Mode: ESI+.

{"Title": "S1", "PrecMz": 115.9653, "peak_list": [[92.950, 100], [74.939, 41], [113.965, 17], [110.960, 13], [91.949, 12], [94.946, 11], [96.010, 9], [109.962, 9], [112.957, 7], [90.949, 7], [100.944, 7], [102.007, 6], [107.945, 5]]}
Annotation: Likely inorganic or metal-containing ion. Observed at 3.7 min.

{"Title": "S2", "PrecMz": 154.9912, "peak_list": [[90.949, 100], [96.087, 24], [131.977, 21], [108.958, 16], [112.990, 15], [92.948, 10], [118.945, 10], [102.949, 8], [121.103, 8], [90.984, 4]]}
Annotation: Likely inorganic or metal-containing ion. Observed at 3.8 min.

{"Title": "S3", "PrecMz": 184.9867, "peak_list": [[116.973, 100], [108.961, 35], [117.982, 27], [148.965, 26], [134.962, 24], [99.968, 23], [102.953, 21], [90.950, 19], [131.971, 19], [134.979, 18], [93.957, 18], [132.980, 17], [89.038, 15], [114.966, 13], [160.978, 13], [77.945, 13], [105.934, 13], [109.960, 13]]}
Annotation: Likely inorganic or metal-containing ion. A better scan would help confirm this. Observed at 3.9 min.

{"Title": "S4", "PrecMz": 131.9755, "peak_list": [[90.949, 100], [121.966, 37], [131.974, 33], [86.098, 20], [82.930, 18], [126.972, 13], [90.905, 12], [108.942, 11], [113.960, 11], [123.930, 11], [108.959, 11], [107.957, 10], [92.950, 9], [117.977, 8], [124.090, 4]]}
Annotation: Likely inorganic or metal-containing ion. A better scan would help confirm this. Observed at 4.0 min.

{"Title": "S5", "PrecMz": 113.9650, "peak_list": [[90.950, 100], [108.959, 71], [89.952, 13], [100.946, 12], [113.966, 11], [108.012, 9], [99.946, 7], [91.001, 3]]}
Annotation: Likely iron adduct ion: FeC2H4NO+. Observed at 4.0 min.

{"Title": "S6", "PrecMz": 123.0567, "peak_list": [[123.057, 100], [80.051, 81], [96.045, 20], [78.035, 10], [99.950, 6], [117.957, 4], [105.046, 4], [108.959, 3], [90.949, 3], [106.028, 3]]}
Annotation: Best ion formula, uncertain: C6H7N2O+. A better scan would help confirm this. Observed at 4.1 min.

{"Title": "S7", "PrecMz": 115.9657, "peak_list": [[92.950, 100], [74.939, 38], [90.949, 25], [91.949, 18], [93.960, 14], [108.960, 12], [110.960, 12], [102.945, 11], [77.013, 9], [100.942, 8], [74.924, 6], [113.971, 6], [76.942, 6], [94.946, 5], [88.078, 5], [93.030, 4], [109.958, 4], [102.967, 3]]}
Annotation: Likely inorganic or metal-containing ion. Observed at 4.2 min.

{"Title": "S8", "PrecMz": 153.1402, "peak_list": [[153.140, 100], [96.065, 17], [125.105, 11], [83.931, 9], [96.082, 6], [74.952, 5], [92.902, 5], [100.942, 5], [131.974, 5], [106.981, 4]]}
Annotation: Best ion formula, uncertain: C9H17N2+. A better scan would help confirm this. Observed at 4.4 min.

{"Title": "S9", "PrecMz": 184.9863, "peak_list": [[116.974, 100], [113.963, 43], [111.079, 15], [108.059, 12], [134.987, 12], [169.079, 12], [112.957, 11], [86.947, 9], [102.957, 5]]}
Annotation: Likely inorganic or metal-containing ion. A better scan would help confirm this. Observed at 4.5 min.

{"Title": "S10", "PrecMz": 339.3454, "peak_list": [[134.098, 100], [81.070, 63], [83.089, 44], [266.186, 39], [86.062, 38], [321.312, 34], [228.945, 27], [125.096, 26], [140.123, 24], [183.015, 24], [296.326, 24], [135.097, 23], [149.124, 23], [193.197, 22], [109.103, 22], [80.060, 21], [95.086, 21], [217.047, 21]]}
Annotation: Best ion formula, uncertain: C22H44NO+. The selected precursor is its M+1 isotope peak. Observed at 4.6 min.

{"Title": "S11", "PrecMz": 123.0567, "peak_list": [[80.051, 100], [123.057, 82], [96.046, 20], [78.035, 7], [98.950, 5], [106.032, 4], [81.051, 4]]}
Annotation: [M+H]+ of C6H6N2O, probably Nicotinamide, NC(=O)c1cccnc1. Class: Pyridines and derivatives. A better scan would help confirm this. Observed at 4.7 min.
Assigned peaks: 78.035 C5H4N+; 80.051 C5H6N+; 123.057 C6H7N2O+ precursor
Ranked candidates for C6H6N2O [M+H]+: Nicotinamide, NC(=O)c1cccnc1: 0.84; none of these: 0.16

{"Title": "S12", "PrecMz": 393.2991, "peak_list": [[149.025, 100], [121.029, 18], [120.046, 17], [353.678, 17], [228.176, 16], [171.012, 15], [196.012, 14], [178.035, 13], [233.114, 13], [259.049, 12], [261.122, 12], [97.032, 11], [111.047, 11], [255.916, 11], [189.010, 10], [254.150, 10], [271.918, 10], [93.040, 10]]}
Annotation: Best ion formula, uncertain: C22H42NaO4+. This ion alone may not settle the call. Much of the strong signal is not assigned to this ion. Observed at 4.7 min.

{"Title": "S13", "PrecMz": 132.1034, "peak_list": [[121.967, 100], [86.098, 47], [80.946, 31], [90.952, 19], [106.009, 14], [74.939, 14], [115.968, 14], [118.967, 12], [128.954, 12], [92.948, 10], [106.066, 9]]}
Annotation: Best ion formula, uncertain: C6H14NO2+. A better scan would help confirm this. Much of the strong signal is not assigned to this ion. Observed at 4.8 min.

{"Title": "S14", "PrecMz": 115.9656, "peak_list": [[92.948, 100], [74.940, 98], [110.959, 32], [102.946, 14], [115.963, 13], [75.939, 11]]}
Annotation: Likely inorganic or metal-containing ion. Observed at 4.8 min.

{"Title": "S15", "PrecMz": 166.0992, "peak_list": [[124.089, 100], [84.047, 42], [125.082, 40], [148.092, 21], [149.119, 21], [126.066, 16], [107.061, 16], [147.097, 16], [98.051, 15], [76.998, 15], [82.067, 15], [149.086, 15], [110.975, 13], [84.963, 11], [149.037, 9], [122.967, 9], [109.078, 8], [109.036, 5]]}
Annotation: Composition C8H12N3O+; not identified further. A better scan would help confirm this. Observed at 5.0 min.

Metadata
Instrument: maXis
Run type: blank
Project: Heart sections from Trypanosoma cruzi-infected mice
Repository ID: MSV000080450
